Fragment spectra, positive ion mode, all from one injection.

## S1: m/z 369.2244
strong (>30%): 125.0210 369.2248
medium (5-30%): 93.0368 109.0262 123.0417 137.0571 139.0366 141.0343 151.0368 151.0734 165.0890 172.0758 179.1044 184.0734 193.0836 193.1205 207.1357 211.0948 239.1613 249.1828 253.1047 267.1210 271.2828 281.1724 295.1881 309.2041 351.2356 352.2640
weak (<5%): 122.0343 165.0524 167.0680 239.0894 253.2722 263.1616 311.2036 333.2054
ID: Tentative composition C18H34NaO6+. Confidence 0.84. Elutes at 12.7 min.
Assigned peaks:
- 369.2248 C18H34NaO6+ (precursor)
- 309.2041 C16H30NaO4+ (C2H4O2 lost)
- 295.1881 C15H28NaO4+ (C3H6O2 lost)
- 281.1724 C14H26NaO4+ (C4H8O2 lost)
- 267.1210 C12H20NaO5+
- 263.1616 C14H24NaO3+
- 253.1047 C11H18NaO5+
- 249.1828 C14H26NaO2+
- 239.1613 C12H24NaO3+
- 239.0894 C10H16NaO5+
- 211.0948 C9H16NaO4+
- 207.1357 C11H20NaO2+
- 193.1205 C10H18NaO2+
- 193.0836 C9H14NaO3+
- 184.0734 C9H12O4+•
- 179.1044 C9H16NaO2+
- 167.0680 C7H12NaO3+
- 165.0890 C8H14NaO2+
- 165.0524 C7H10NaO3+
- 151.0734 C7H12NaO2+
- 151.0368 C6H8NaO3+
- 139.0366 C5H8NaO3+
- 137.0571 C6H10NaO2+
- 125.0210 C4H6NaO3+
- 123.0417 C5H8NaO2+
- 109.0262 C4H6NaO2+
Possible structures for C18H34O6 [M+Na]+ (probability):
- Sorbitan monolaurate, CCCCCCCCCCCC(=O)OCC(O)C1OCC(O)C1O: 0.28
- 1,1,2-tributoxyethyl 3-oxobutanoate, CCCCOCC(OCCCC)(OCCCC)OC(=O)CC(C)=O: 0.06
- ascr#20, CC(CCCCCCCCCC(=O)O)OC1OC(C)C(O)CC1O: 0.03
- something else: 0.63

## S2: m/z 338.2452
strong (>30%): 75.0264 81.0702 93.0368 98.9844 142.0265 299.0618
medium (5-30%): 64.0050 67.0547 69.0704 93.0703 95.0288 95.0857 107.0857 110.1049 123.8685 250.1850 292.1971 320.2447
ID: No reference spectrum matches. No formula scored well. By mass alone: 107.0857 C8H11+, 95.0857 C7H11+, 93.0703 C7H9+, 81.0702 C6H9+, 69.0704 C5H9+, 67.0547 C5H7+. Elutes at 13.0 min.

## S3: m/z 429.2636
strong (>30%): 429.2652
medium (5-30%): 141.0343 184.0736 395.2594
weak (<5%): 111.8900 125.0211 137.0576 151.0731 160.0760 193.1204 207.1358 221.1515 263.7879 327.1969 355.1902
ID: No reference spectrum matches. No formula scored well. Elutes at 12.5 min.

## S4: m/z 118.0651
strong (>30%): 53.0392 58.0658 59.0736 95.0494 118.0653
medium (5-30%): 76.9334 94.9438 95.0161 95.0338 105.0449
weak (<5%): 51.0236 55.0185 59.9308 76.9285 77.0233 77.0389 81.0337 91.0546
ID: The ion is C8H8N+. Elutes at 12.4 min.

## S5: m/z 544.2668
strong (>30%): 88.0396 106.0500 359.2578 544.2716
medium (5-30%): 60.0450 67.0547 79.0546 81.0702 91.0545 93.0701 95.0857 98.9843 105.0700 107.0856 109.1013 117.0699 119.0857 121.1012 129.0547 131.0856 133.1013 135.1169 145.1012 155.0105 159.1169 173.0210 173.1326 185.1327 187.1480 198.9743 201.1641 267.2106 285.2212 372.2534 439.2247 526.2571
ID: Likely the lipid LPS 20:5 (C26H42NO9P, [M+H]+). Confidence 0.71. Elutes at 13.0 min.
Assigned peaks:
- 544.2716 C26H43NO9P+ (precursor)
- 526.2571 C26H41NO8P+ (H2O lost)
- 439.2247 C23H36O6P+
- 372.2534 C23H34NO3+
- 359.2578 C23H35O3+
- 285.2212 C20H29O+
- 267.2106 C20H27+
- 201.1641 C15H21+
- 187.1480 C14H19+
- 185.1327 C14H17+
- 173.1326 C13H17+
- 173.0210 C3H10O6P+
- 159.1169 C12H15+
- 155.0105 C3H8O5P+
- 145.1012 C11H13+
- 135.1169 C10H15+
- 133.1013 C10H13+
- 131.0856 C10H11+
- 129.0547 C6H9O3+
- 121.1012 C9H13+
- 119.0857 C9H11+
- 117.0699 C9H9+
- 109.1013 C8H13+
- 107.0856 C8H11+
- 106.0500 C3H8NO3+
- 105.0700 C8H9+
- 98.9843 H4O4P+
- 95.0857 C7H11+
- 93.0701 C7H9+
- 91.0545 C7H7+
- 88.0396 C3H6NO2+
- 81.0702 C6H9+
- 79.0546 C6H7+
- 67.0547 C5H7+
- 60.0450 C2H6NO+

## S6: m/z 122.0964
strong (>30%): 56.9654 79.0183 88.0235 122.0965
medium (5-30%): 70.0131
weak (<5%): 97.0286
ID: Tentative composition C8H12N+. This spectrum alone may not be enough to confirm it. Some main peaks are unassigned, so the spectrum may be mixed. Elutes at 12.4 min.

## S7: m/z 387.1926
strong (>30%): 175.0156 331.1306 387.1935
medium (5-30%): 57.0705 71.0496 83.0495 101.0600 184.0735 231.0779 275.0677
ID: Tentative composition C21H27N2O5+. Confidence 0.75. Elutes at 12.6 min.
Assigned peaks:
- 387.1935 C21H27N2O5+ (precursor)
- 331.1306 C17H19N2O5+ (C4H8 lost)
- 275.0677 C13H11N2O5+
- 184.0735 C9H12O4+•
- 101.0600 C5H9O2+
- 83.0495 C5H7O+
- 71.0496 C4H7O+
- 57.0705 C4H9+

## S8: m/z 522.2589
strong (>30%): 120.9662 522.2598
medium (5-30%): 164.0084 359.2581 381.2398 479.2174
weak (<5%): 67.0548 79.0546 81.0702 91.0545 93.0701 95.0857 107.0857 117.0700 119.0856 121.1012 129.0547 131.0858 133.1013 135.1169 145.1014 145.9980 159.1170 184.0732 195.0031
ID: The ion is C25H42NNaO7P+. Likely class: Glycerophospholipids. Confidence 0.98. Elutes at 12.9 min.
Assigned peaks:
- 522.2598 C25H42NNaO7P+ (precursor)
- 479.2174 C23H37NaO7P+ (C2H5N lost)
- 381.2398 C23H34NaO3+
- 359.2581 C23H35O3+
- 195.0031 C3H9NaO6P+
- 164.0084 C2H8NNaO4P+
- 159.1170 C12H15+
- 145.9980 C2H6NNaO3P+
- 145.1014 C11H13+
- 135.1169 C10H15+
- 133.1013 C10H13+
- 131.0858 C10H11+
- 129.0547 C6H9O3+
- 121.1012 C9H13+
- 119.0856 C9H11+
- 117.0700 C9H9+
- 107.0857 C8H11+
- 95.0857 C7H11+
- 93.0701 C7H9+
- 91.0545 C7H7+
- 81.0702 C6H9+
- 79.0546 C6H7+
- 67.0548 C5H7+

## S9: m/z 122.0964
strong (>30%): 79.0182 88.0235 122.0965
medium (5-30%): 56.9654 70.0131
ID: Tentative composition C8H12N+. This spectrum alone may not be enough to confirm it. Some main peaks are unassigned, so the spectrum may be mixed. Elutes at 12.9 min.

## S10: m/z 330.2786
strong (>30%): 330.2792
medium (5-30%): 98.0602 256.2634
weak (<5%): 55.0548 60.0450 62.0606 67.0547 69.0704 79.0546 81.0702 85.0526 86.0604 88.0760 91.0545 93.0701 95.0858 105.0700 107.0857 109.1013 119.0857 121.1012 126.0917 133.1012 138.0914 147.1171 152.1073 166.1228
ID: The ion is C22H36NO+. Confidence 0.96. Elutes at 12.9 min.
Assigned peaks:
- 330.2792 C22H36NO+ (precursor)
- 166.1228 C10H16NO+
- 152.1073 C9H14NO+
- 147.1171 C11H15+
- 138.0914 C8H12NO+
- 133.1012 C10H13+
- 126.0917 C7H12NO+
- 121.1012 C9H13+
- 119.0857 C9H11+
- 109.1013 C8H13+
- 107.0857 C8H11+
- 105.0700 C8H9+
- 98.0602 C5H8NO+
- 95.0858 C7H11+
- 93.0701 C7H9+
- 91.0545 C7H7+
- 88.0760 C4H10NO+
- 86.0604 C4H8NO+
- 81.0702 C6H9+
- 79.0546 C6H7+
- 69.0704 C5H9+
- 67.0547 C5H7+
- 62.0606 C2H8NO+
- 60.0450 C2H6NO+
- 55.0548 C4H7+

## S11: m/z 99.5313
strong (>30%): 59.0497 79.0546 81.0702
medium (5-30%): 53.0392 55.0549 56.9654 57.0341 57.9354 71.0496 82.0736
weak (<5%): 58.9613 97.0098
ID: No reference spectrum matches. No formula scored well. Elutes at 12.6 min.

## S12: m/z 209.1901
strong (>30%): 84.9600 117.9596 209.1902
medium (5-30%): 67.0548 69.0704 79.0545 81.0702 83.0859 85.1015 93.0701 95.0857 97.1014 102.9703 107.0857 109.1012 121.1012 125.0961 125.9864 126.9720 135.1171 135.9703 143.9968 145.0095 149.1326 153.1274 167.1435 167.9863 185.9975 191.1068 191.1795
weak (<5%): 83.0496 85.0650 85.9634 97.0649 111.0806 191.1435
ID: The ion is C14H25O+. Confidence 1.00. Elutes at 12.7 min.
Assigned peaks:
- 209.1902 C14H25O+ (precursor)
- 191.1795 C14H23+ (H2O lost)
- 167.1435 C11H19O+ (C3H6 lost)
- 153.1274 C10H17O+ (C4H8 lost)
- 149.1326 C11H17+ (C3H8O lost)
- 135.1171 C10H15+ (C4H10O lost)
- 125.0961 C8H13O+ (C6H12 lost)
- 121.1012 C9H13+ (C5H12O lost)
- 111.0806 C7H11O+ (C7H14 lost)
- 109.1012 C8H13+
- 107.0857 C8H11+
- 97.1014 C7H13+
- 97.0649 C6H9O+
- 95.0857 C7H11+
- 93.0701 C7H9+
- 85.1015 C6H13+
- 85.0650 C5H9O+
- 83.0859 C6H11+
- 83.0496 C5H7O+
- 81.0702 C6H9+
- 79.0545 C6H7+
- 69.0704 C5H9+
- 67.0548 C5H7+
Possible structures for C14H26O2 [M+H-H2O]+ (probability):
- 2,4,7,9-Tetramethyl-5-decyne-4,7-diol, CC(C)CC(C)(O)C#CC(C)(O)CC(C)C: 0.30
- something else: 0.70

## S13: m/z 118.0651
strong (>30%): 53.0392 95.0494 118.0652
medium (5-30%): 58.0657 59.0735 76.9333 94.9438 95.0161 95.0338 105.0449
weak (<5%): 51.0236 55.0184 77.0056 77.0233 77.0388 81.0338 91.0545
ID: The ion is C8H8N+. Elutes at 12.9 min.

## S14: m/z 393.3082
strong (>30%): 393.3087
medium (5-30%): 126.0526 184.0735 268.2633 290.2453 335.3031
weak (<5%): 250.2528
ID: [M+Na]+ of C21H42N2O3; probably Myristamidopropyl betaine, CCCCCCCCCCCCCC(=O)NCCC[N+](C)(C)CC(=O)[O-] or a near isomer. Likely class: Carboxylic acids and derivatives. Confidence 0.74. Elutes at 12.9 min.
Assigned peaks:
- 393.3087 C21H42N2NaO3+ (precursor)
- 335.3031 C19H40N2NaO+ (C2H2O2 lost)
- 290.2453 C17H33NNaO+
- 268.2633 C17H34NO+
- 250.2528 C17H32N+
- 126.0526 C4H9NNaO2+
Possible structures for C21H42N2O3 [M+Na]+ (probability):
- Myristamidopropyl betaine, CCCCCCCCCCCCCC(=O)NCCC[N+](C)(C)CC(=O)[O-]: 0.74
- something else: 0.26

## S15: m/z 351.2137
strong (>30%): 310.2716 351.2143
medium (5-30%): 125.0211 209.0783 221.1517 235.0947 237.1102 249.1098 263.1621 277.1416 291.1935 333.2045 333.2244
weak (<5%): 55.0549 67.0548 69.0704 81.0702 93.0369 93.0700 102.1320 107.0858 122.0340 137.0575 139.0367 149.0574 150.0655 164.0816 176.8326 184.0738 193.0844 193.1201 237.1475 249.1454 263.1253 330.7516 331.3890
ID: The ion is C18H32NaO5+. This ion alone may not settle the call. Confidence 0.91. Elutes at 12.4 min.
Assigned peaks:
- 351.2143 C18H32NaO5+ (precursor)
- 333.2045 C18H30NaO4+ (H2O lost)
- 291.1935 C16H28NaO3+ (C2H4O2 lost)
- 277.1416 C14H22NaO4+ (C4H10O lost)
- 263.1621 C14H24NaO3+ (C4H8O2 lost)
- 263.1253 C13H20NaO4+ (C5H12O lost)
- 249.1098 C12H18NaO4+
- 237.1102 C11H18NaO4+
- 235.0947 C11H16NaO4+
- 221.1517 C12H22NaO2+
- 209.0783 C9H14NaO4+
- 193.1201 C10H18NaO2+
- 193.0844 C9H14NaO3+
- 184.0738 C9H12O4+•
- 149.0574 C7H10NaO2+
- 139.0367 C5H8NaO3+
- 137.0575 C6H10NaO2+
- 125.0211 C4H6NaO3+
- 107.0858 C8H11+
- 93.0700 C7H9+
- 81.0702 C6H9+
- 69.0704 C5H9+
- 67.0548 C5H7+
- 55.0549 C4H7+

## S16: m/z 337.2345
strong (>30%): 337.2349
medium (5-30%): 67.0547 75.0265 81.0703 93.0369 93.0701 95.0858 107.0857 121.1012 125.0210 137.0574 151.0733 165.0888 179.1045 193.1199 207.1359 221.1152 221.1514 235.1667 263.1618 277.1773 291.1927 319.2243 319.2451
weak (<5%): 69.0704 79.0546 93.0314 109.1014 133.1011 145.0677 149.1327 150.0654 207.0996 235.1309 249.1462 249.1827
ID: Tentative composition C18H34NaO4+. Confidence 0.51. Elutes at 12.7 min.
Assigned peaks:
- 337.2349 C18H34NaO4+ (precursor)
- 319.2243 C18H32NaO3+ (H2O lost)
- 291.1927 C16H28NaO3+ (C2H6O lost)
- 277.1773 C15H26NaO3+ (C3H8O lost)
- 263.1618 C14H24NaO3+ (C4H10O lost)
- 249.1827 C14H26NaO2+ (C4H8O2 lost)
- 249.1462 C13H22NaO3+ (C5H12O lost)
- 235.1667 C13H24NaO2+
- 235.1309 C12H20NaO3+
- 221.1514 C12H22NaO2+
- 221.1152 C11H18NaO3+
- 207.1359 C11H20NaO2+
- 207.0996 C10H16NaO3+
- 193.1199 C10H18NaO2+
- 179.1045 C9H16NaO2+
- 165.0888 C8H14NaO2+
- 151.0733 C7H12NaO2+
- 149.1327 C11H17+
- 137.0574 C6H10NaO2+
- 133.1011 C10H13+
- 125.0210 C4H6NaO3+
- 121.1012 C9H13+
- 109.1014 C8H13+
- 107.0857 C8H11+
- 95.0858 C7H11+
- 93.0701 C7H9+
- 93.0314 C4H6NaO+
- 81.0703 C6H9+
- 79.0546 C6H7+
- 69.0704 C5H9+
- 67.0547 C5H7+

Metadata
Organism: Caenorhabditis elegans
Mass spectrometer: Q Exactive HF
Preparation in this study: Lyophilized worm pellets or media extracted with methanol, dried, resuspended in methanol. Hypersil GOLD C18 UHPLC, water-acetonitrile with formic acid, Q Exactive HF, ESI positive, MS2 top10.
Method: positive mode, MS2 top10
Genotype: wild type
Strain: N2 (wild type)
Material: worm body (endo-metabolome)
Title: Serotonin biosynthesis and metabolism in C. elegans
Tags: metabolomics, C. elegans, serotonin, tryptophan hydroxylase, phenylalanine hydroxylase, biosynthesis
Accession: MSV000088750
